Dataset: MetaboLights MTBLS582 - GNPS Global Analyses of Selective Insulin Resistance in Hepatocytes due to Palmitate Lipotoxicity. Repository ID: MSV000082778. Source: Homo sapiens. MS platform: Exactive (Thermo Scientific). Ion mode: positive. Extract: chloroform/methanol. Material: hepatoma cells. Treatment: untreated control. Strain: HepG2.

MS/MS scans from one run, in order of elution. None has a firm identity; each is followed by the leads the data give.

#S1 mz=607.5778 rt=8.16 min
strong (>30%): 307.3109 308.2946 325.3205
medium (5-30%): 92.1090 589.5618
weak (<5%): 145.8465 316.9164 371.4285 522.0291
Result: Ion formula probably C38H75N2O3+. Another ion of the same compound would help confirm this.

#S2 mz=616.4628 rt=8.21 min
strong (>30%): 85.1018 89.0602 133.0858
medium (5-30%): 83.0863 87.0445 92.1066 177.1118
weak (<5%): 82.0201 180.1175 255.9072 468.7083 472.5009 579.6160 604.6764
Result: Tentatively CCCCCCCCCCOCCOCCOCCOCCOCCOCCOCCOCCOCCOCCO or a related isomer (C30H62O11, [M+NH4]+). Class: Organooxygen compounds. Estimated probability 0.52.
Ranked candidates for C30H62O11 [M+NH4]+: CCCCCCCCCCOCCOCCOCCOCCOCCOCCOCCOCCOCCOCCO (36%) | something else (64%)
Annotated peaks: 133.0858 C6H13O3+ | 89.0602 C4H9O2+ | 87.0445 C4H7O2+ | 85.1018 C6H13+ | 83.0863 C6H11+

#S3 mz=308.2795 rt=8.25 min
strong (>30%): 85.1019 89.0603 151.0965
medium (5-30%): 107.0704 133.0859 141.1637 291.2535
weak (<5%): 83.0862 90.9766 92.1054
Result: Tentatively 2-[2-(2-decoxyethoxy)ethoxy]ethanol, CCCCCCCCCCOCCOCCOCCO or a related isomer (C16H34O4, [M+NH4]+). Class: Organooxygen compounds. Estimated probability 0.52.
Ranked candidates for C16H34O4 [M+NH4]+: 2-[2-(2-decoxyethoxy)ethoxy]ethanol, CCCCCCCCCCOCCOCCOCCO (44%) | 2-[2-[2-(8-methylnonoxy)ethoxy]ethoxy]ethanol, CC(C)CCCCCCCOCCOCCOCCO (11%) | something else (45%)
Annotated peaks: 291.2535 C16H35O4+ (NH3 lost) | 151.0965 C6H15O4+ | 141.1637 C10H21+ | 107.0704 C4H11O3+ | 85.1019 C6H13+

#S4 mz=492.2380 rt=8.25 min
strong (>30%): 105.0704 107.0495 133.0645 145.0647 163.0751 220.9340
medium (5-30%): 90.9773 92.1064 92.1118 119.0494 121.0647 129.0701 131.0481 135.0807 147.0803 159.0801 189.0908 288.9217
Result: C29H34NO6+; most likely C29H30O6 as [M+NH4]+. No structure assigned. Class: Benzene and substituted derivatives. Estimated probability 0.98.
Ranked candidates for C29H30O6 [M+NH4]+: c1ccc(OCC2CO2)c(Cc2cccc(Cc3ccccc3OCC3CO3)c2OCC2CO2)c1 (9%) | CC(c1ccc(OCC2CO2)cc1)(c1ccc(OCC2CO2)cc1)c1ccc(OCC2CO2)cc1 (6%) | c1cc(OCC2CO2)ccc1Cc1ccc(Cc2ccc(OCC3CO3)cc2)c(OCC2CO2)c1 (4%) | something else (81%)
Annotated peaks: 189.0908 C12H13O2+ | 163.0751 C10H11O2+ | 159.0801 C11H11O+ | 147.0803 C10H11O+ | 145.0647 C10H9O+ | 135.0807 C9H11O+ | 133.0645 C9H9O+ | 129.0701 C10H9+ | 121.0647 C8H9O+ | 119.0494 C8H7O+ | 107.0495 C7H7O+ | 105.0704 C8H9+

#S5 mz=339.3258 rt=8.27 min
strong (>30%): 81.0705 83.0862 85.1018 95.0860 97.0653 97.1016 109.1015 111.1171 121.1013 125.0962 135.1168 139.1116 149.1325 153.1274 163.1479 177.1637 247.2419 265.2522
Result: Ion formula C22H43O2+; adduct and structure open. Estimated probability 1.00.
Annotated peaks: 177.1637 C13H21+ | 163.1479 C12H19+ | 153.1274 C10H17O+ | 149.1325 C11H17+ | 139.1116 C9H15O+ | 135.1168 C10H15+ | 125.0962 C8H13O+ | 121.1013 C9H13+ | 111.1171 C8H15+ | 109.1015 C8H13+ | 97.1016 C7H13+ | 97.0653 C6H9O+ | 95.0860 C7H11+ | 85.1018 C6H13+ | 83.0862 C6H11+ | 81.0705 C6H9+

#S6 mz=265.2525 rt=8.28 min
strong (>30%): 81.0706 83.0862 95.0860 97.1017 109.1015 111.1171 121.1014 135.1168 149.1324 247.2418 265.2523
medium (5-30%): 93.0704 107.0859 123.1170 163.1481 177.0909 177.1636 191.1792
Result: Ion formula C18H33O+; adduct and structure open. Class: Fatty Acyls. Estimated probability 1.00.
Annotated peaks: 265.2523 C18H33O+ (precursor) | 191.1792 C14H23+ (C4H10O lost) | 177.1636 C13H21+ (C5H12O lost) | 163.1481 C12H19+ | 149.1324 C11H17+ | 135.1168 C10H15+ | 123.1170 C9H15+ | 121.1014 C9H13+ | 111.1171 C8H15+ | 109.1015 C8H13+ | 107.0859 C8H11+ | 97.1017 C7H13+ | 95.0860 C7H11+ | 93.0704 C7H9+ | 83.0862 C6H11+ | 81.0706 C6H9+

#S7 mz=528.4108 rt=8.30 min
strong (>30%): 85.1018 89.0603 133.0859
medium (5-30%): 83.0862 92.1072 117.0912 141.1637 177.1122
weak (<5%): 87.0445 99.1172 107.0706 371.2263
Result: Tentatively CCCCCCCCCCOCCOCCOCCOCCOCCOCCOCCOCCO or a related isomer (C26H54O9, [M+NH4]+). Class: Organooxygen compounds. Estimated probability 0.52.
Ranked candidates for C26H54O9 [M+NH4]+: CCCCCCCCCCOCCOCCOCCOCCOCCOCCOCCOCCO (47%) | CC(C)CCCCCCCOCCOCCOCCOCCOCCOCCOCCOCCO (8%) | CCCCCC(CCC)COCCOCCOCCOCCOCCOCCOCCOCCO (4%) | something else (41%)
Annotated peaks: 177.1122 C8H17O4+ | 141.1637 C10H21+ | 133.0859 C6H13O3+ | 117.0912 C6H13O2+ | 89.0603 C4H9O2+ | 85.1018 C6H13+ | 83.0862 C6H11+

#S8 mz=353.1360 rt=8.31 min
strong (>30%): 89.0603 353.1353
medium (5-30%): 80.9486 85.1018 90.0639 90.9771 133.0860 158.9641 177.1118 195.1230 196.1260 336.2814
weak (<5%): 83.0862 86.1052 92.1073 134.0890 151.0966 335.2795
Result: By mass alone: 133.0860 C6H13O3+, 89.0603 C4H9O2+, 85.1018 C6H13+, 83.0862 C6H11+. Often a marker: 133.0860 (polyethylene glycol unit), 89.0603 (polyethylene glycol unit); isomers are possible. Formula candidates: C19H22NaO5+, score 0.13. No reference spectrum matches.

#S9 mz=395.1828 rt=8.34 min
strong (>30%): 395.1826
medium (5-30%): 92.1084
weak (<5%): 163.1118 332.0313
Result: Ion formula probably C22H28NaO5+.

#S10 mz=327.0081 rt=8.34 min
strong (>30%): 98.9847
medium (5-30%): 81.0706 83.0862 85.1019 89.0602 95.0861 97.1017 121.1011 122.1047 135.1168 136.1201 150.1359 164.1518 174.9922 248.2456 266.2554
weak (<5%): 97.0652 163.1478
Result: Ion formula probably C9H19Cl3O4P+.

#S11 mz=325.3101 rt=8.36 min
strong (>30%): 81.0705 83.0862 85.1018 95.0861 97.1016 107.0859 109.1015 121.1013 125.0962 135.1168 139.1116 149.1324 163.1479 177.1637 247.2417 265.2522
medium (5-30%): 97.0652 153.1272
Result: Ion formula C21H41O2+; adduct and structure open. Class: Fatty Acyls. Estimated probability 1.00.
Annotated peaks: 177.1637 C13H21+ | 163.1479 C12H19+ | 153.1272 C10H17O+ | 149.1324 C11H17+ | 139.1116 C9H15O+ | 135.1168 C10H15+ | 125.0962 C8H13O+ | 121.1013 C9H13+ | 109.1015 C8H13+ | 107.0859 C8H11+ | 97.1016 C7H13+ | 97.0652 C6H9O+ | 95.0861 C7H11+ | 85.1018 C6H13+ | 83.0862 C6H11+ | 81.0705 C6H9+

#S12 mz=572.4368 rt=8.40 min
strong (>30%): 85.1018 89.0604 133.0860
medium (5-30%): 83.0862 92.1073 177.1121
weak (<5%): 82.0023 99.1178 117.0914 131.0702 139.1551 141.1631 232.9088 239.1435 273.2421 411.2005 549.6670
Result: Tentatively CCCCCCCCCCOCCOCCOCCOCCOCCOCCOCCOCCOCCO or a related isomer (C28H58O10, [M+NH4]+). Class: Organooxygen compounds. Estimated probability 0.52.
Ranked candidates for C28H58O10 [M+NH4]+: CCCCCCCCCCOCCOCCOCCOCCOCCOCCOCCOCCOCCO (32%) | CC(C)CCCCCCCOCCOCCOCCOCCOCCOCCOCCOCCOCCO (4%) | something else (64%)
Annotated peaks: 177.1121 C8H17O4+ | 133.0860 C6H13O3+ | 117.0914 C6H13O2+ | 89.0604 C4H9O2+ | 85.1018 C6H13+ | 83.0862 C6H11+

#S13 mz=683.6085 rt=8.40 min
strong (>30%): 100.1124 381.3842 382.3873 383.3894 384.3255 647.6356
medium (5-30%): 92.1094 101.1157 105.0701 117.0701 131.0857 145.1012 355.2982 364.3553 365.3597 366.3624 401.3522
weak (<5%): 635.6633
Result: Precursor loses HCl to 647.6356. By mass alone: 145.1012 C11H13+, 131.0857 C10H11+, 117.0701 C9H9+, 105.0701 C8H9+, 100.1124 C6H14N+. No confident formula. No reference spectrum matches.

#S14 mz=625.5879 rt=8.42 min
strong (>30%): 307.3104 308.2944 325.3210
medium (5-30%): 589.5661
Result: Ion formula C38H77N2O4+; adduct and structure open.

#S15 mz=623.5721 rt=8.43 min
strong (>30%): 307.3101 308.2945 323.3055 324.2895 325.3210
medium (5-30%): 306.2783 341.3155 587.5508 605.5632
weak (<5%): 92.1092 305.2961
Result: C38H75N2O4+; most likely C38H74N2O4 as [M+H]+. No structure assigned.

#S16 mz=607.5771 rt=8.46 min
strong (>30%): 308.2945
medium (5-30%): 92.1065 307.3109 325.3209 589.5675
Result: C38H75N2O3+; most likely C38H74N2O3 as [M+H]+. No structure assigned.

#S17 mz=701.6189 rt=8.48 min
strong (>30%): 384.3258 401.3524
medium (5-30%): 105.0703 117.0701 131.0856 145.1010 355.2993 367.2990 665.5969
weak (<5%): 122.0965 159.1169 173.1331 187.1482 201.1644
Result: Ion formula probably C44H81N2O4+. Class: Fatty Acyls. Estimated probability 0.67.
Ranked candidates for C44H80N2O4 [M+H]+: CCCCCCC(O)CCCCCCCCCCC(=O)NCc1cccc(CNC(=O)CCCCCCCCCCC(O)CCCCCC)c1 (33%) | something else (67%)
Annotated peaks: 145.1010 C11H13+ | 131.0856 C10H11+ | 117.0701 C9H9+ | 105.0703 C8H9+

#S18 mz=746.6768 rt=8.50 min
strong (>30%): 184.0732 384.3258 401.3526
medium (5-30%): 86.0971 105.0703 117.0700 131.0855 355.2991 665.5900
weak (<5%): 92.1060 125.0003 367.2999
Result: By mass alone: 131.0855 C10H11+, 117.0700 C9H9+, 105.0703 C8H9+, 86.0971 C5H12N+. No confident formula. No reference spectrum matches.

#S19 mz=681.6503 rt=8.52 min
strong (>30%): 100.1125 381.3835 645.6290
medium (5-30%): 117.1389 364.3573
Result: Ion formula C42H85N2O4+; adduct and structure open.

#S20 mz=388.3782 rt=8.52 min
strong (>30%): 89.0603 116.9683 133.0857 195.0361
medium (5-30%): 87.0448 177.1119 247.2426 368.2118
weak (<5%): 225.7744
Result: By mass alone: 89.0603 C4H9O2+, 87.0448 C4H7O2+. Often a marker: 89.0603 (polyethylene glycol unit); isomers are possible. No confident formula. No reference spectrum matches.

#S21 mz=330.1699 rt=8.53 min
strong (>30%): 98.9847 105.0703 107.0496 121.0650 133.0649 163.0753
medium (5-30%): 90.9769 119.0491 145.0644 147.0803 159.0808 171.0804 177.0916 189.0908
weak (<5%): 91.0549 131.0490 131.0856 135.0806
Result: Tentatively c1cc(OCC2CO2)ccc1Cc1ccc(OCC2CO2)cc1 or a related isomer (C19H20O4, [M+NH4]+). Class: Benzene and substituted derivatives. Estimated probability 0.57.
Ranked candidates for C19H20O4 [M+NH4]+: c1cc(OCC2CO2)ccc1Cc1ccc(OCC2CO2)cc1 (15%) | c1ccc(OCC2CO2)c(Cc2ccccc2OCC2CO2)c1 (12%) | c1ccc(OCC2CO2)c(Cc2ccc(OCC3CO3)cc2)c1 (7%) | something else (66%)
Annotated peaks: 189.0908 C12H13O2+ | 177.0916 C11H13O2+ | 171.0804 C12H11O+ | 163.0753 C10H11O2+ | 159.0808 C11H11O+ | 147.0803 C10H11O+ | 145.0644 C10H9O+ | 133.0649 C9H9O+ | 121.0650 C8H9O+ | 119.0491 C8H7O+ | 107.0496 C7H7O+ | 105.0703 C8H9+

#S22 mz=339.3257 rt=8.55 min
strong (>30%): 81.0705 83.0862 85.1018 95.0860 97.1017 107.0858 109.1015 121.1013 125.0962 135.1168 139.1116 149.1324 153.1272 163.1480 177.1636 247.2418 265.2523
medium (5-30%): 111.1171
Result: Ion formula C22H43O2+; adduct and structure open. Class: Fatty Acyls. Estimated probability 1.00.
Annotated peaks: 177.1636 C13H21+ | 163.1480 C12H19+ | 153.1272 C10H17O+ | 149.1324 C11H17+ | 139.1116 C9H15O+ | 135.1168 C10H15+ | 125.0962 C8H13O+ | 121.1013 C9H13+ | 111.1171 C8H15+ | 109.1015 C8H13+ | 107.0858 C8H11+ | 97.1017 C7H13+ | 95.0860 C7H11+ | 85.1018 C6H13+ | 83.0862 C6H11+ | 81.0705 C6H9+

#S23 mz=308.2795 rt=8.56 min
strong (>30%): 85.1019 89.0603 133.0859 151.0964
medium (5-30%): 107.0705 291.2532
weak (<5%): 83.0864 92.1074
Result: Tentatively 2-[2-(2-decoxyethoxy)ethoxy]ethanol, CCCCCCCCCCOCCOCCOCCO or a related isomer (C16H34O4, [M+NH4]+). Class: Organooxygen compounds. Estimated probability 0.52.
Ranked candidates for C16H34O4 [M+NH4]+: 2-[2-(2-decoxyethoxy)ethoxy]ethanol, CCCCCCCCCCOCCOCCOCCO (44%) | 2-[2-[2-(8-methylnonoxy)ethoxy]ethoxy]ethanol, CC(C)CCCCCCCOCCOCCOCCO (11%) | something else (45%)
Annotated peaks: 291.2532 C16H35O4+ (NH3 lost) | 151.0964 C6H15O4+ | 107.0705 C4H11O3+ | 85.1019 C6H13+

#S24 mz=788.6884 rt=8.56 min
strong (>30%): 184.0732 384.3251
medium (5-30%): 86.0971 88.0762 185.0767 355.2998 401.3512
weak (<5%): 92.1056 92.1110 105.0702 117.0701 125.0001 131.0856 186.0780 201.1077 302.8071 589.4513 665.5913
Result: By mass alone: 88.0762 C4H10NO+, 86.0971 C5H12N+. No confident formula. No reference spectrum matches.

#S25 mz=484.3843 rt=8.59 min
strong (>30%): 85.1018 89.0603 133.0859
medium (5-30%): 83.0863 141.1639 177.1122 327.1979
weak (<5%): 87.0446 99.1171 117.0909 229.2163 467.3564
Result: Tentatively CCCCCCCCCCOCCOCCOCCOCCOCCOCCOCCO or a related isomer (C24H50O8, [M+NH4]+). Class: Organooxygen compounds. Estimated probability 0.54.
Ranked candidates for C24H50O8 [M+NH4]+: CCCCCCCCCCOCCOCCOCCOCCOCCOCCOCCO (54%) | something else (46%)
Annotated peaks: 177.1122 C8H17O4+ | 141.1639 C10H21+ | 133.0859 C6H13O3+ | 117.0909 C6H13O2+ | 89.0603 C4H9O2+ | 87.0446 C4H7O2+ | 85.1018 C6H13+ | 83.0863 C6H11+
